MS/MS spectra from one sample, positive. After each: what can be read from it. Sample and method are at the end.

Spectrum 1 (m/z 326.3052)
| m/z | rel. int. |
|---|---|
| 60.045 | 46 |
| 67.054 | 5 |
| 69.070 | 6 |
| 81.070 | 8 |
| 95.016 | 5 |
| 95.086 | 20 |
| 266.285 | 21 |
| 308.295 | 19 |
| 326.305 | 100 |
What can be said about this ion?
Probably Cer 20:0;O2, C20H41NO3, as [M+H-H2O]+. It comes off at 7.0 min.
Peak assignments: 326.305 C20H40NO2+ precursor; 308.295 C20H38NO+ (loss of H2O); 95.086 C7H11+; 81.070 C6H9+; 69.070 C5H9+; 67.054 C5H7+; 60.045 C2H6NO+

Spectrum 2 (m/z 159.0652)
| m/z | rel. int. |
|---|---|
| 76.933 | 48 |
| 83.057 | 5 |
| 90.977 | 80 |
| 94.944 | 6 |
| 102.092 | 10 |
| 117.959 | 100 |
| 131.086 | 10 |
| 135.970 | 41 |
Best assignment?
Likely inorganic or metal-containing ion. This scan alone may not settle the call. It comes off at 7.0 min.

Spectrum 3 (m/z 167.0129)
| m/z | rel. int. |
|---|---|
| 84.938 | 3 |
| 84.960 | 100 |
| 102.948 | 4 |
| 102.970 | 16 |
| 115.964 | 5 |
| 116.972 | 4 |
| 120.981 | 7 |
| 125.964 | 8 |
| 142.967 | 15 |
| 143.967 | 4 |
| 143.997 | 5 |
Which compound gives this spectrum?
Likely inorganic or metal-containing ion. It comes off at 7.0 min.

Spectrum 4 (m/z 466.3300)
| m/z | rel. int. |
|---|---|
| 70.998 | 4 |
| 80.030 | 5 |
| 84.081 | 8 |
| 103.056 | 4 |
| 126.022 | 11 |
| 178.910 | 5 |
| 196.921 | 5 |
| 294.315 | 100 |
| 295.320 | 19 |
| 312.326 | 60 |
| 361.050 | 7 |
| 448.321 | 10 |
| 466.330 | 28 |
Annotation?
Tentative composition C23H49NO6P+. Class: Glycerophospholipids. This scan alone may not settle the call. It comes off at 7.0 min.
Peak assignments: 466.330 C23H49NO6P+ precursor; 312.326 C20H42NO+; 294.315 C20H40N+; 84.081 C5H10N+

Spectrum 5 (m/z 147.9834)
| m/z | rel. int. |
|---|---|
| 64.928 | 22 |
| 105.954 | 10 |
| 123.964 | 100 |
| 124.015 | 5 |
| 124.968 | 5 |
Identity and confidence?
Likely inorganic or metal-containing ion. It comes off at 7.0 min.

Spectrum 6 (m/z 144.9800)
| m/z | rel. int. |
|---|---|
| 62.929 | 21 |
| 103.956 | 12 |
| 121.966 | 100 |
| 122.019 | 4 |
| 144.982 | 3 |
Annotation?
Likely inorganic or metal-containing ion. This scan alone may not settle the call. It comes off at 7.1 min.

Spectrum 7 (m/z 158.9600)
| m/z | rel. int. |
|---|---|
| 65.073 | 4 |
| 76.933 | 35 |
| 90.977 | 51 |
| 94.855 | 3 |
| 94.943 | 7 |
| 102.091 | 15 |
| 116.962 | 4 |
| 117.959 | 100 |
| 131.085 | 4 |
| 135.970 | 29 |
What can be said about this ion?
Likely inorganic or metal-containing ion. It comes off at 7.1 min.

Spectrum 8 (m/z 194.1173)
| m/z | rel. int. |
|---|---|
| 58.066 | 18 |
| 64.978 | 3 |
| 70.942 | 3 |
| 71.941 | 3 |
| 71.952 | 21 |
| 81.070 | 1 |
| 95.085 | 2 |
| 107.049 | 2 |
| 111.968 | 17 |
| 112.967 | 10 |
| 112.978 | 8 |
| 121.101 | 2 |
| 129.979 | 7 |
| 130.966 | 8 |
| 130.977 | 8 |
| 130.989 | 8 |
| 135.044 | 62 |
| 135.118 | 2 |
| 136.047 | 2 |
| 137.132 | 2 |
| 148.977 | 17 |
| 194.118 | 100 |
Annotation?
Likely formula C11H16NO2 ([M]+, ion C11H16NO2+). It comes off at 7.1 min.

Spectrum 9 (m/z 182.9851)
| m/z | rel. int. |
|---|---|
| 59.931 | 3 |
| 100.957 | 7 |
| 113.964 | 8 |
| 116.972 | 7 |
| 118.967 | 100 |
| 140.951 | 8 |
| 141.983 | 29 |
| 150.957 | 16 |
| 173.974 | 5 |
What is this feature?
Likely inorganic or metal-containing ion. It comes off at 7.1 min.

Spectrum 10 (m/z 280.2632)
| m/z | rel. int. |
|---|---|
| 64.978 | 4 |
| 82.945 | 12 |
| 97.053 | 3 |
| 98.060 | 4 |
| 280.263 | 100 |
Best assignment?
Tentative composition C18H34NO+. This scan alone may not settle the call. It comes off at 7.2 min.

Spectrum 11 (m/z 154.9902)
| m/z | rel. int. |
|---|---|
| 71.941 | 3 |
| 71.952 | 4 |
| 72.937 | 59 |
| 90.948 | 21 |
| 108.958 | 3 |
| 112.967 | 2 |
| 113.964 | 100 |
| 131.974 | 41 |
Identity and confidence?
Likely inorganic or metal-containing ion. It comes off at 7.2 min.

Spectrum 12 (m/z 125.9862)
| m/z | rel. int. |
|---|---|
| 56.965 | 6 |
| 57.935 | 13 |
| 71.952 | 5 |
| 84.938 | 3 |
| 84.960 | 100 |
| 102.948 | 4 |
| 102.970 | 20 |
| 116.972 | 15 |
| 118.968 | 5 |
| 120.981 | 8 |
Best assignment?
Likely inorganic or metal-containing ion. It comes off at 7.3 min.

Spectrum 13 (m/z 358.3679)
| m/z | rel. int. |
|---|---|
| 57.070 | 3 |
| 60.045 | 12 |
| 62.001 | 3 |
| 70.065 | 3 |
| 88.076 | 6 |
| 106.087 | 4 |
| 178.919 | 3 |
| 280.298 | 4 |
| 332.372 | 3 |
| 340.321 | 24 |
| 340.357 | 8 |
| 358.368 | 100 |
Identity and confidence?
Ion formula C22H48NO2+; adduct and structure open. This scan alone may not settle the call. It comes off at 7.3 min.

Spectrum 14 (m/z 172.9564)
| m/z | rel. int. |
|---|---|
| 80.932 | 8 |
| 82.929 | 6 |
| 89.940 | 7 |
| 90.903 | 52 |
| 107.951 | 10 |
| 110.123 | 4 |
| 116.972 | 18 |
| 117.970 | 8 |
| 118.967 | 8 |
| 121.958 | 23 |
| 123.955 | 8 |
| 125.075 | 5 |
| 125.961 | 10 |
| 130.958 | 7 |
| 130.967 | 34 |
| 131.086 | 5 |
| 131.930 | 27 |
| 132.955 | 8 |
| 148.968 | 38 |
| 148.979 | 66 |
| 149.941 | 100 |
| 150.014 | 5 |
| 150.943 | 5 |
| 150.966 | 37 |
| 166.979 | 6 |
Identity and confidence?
Likely inorganic or metal-containing ion. It comes off at 7.3 min.

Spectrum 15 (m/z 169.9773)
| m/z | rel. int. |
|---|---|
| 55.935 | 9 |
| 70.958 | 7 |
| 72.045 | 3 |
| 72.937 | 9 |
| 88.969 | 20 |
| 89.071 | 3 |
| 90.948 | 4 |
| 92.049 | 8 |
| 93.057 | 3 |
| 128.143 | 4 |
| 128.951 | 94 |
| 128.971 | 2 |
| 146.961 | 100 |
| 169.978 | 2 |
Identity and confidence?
Likely inorganic or metal-containing ion. It comes off at 7.3 min.

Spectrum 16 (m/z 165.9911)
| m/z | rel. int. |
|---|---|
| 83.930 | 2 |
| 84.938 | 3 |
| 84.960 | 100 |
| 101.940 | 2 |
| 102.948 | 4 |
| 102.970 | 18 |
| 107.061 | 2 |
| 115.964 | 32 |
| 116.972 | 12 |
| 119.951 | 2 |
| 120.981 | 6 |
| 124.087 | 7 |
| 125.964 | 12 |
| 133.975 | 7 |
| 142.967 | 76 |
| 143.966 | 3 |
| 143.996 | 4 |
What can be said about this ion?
Likely inorganic or metal-containing ion. It comes off at 7.3 min.

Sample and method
Organism or sample type: Rattus
Instrument: Q Exactive
Preparation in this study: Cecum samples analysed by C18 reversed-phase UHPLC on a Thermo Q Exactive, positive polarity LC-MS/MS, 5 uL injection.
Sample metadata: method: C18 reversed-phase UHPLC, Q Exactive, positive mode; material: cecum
Study: SEED - Rat Cecum
